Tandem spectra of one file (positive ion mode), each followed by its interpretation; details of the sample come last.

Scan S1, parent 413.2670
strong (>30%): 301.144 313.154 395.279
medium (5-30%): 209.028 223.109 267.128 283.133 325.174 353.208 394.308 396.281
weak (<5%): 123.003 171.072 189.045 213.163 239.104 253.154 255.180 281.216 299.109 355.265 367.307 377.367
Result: Best ion formula, uncertain: C24H38NaO4+. A better scan would help confirm this. It comes off at 809 s.

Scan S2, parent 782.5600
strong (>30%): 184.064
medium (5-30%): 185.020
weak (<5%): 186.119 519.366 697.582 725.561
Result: Best ion formula, uncertain: C44H79NO8P+. The selected precursor is its M+2 isotope peak. It comes off at 969 s.

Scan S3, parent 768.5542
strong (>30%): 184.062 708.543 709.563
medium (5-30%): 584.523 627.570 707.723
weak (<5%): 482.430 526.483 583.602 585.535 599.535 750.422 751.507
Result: Best ion formula, uncertain: C43H79NO8P+. A better scan would help confirm this. It comes off at 1068 s.

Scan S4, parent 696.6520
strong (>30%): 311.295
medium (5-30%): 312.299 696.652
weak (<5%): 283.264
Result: Best ion formula, uncertain: C43H86NO5+. (p = 0.85). It comes off at 1499 s.
Peaks:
  696.652 = C43H86NO5+ (precursor)
  311.295 = C20H39O2+
Possible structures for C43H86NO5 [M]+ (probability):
  2-hydroxyethyl-methyl-bis(2-octadecanoyloxyethyl)azanium, CCCCCCCCCCCCCCCCCC(=O)OCC[N+](C)(CCO)CCOC(=O)CCCCCCCCCCCCCCCCC 0.33
  other 0.67

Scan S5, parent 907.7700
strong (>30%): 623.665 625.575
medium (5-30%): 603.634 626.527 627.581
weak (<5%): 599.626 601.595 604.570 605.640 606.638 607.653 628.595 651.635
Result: C57H104NaO6+; most likely C57H104O6 as [M+Na]+. No structure assigned. A better scan would help confirm this. (p = 0.91). It comes off at 1696 s.
Peaks:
  625.575 = C39H77O5+

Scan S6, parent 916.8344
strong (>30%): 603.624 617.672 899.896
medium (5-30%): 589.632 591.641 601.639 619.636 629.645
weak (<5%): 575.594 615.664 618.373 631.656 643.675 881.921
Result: Best ion formula, uncertain: C58H110NO6+. It comes off at 1707 s.

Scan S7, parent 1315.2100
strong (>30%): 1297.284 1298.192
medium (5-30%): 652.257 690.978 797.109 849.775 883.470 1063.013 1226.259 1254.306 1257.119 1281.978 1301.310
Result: Best ion formula, uncertain: C90H156NO4+. Another ion of the same compound would help confirm this. It comes off at 1712 s.

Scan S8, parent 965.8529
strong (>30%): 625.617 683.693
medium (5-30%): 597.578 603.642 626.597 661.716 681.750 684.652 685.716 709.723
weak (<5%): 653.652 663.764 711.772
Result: Best ion formula, uncertain: C61H114NaO6+. It comes off at 1820 s.
Peaks:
  683.693 = C44H91O4+
  625.617 = C40H81O4+

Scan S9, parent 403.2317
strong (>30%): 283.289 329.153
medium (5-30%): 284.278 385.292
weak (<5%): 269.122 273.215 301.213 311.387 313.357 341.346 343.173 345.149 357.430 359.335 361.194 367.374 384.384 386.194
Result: Best ion formula, uncertain: C20H35O8+. A better scan would help confirm this. Some main peaks are unassigned, so the spectrum may be mixed. It comes off at 2038 s.

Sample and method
MS platform: LTQ Velos ETD
Preparation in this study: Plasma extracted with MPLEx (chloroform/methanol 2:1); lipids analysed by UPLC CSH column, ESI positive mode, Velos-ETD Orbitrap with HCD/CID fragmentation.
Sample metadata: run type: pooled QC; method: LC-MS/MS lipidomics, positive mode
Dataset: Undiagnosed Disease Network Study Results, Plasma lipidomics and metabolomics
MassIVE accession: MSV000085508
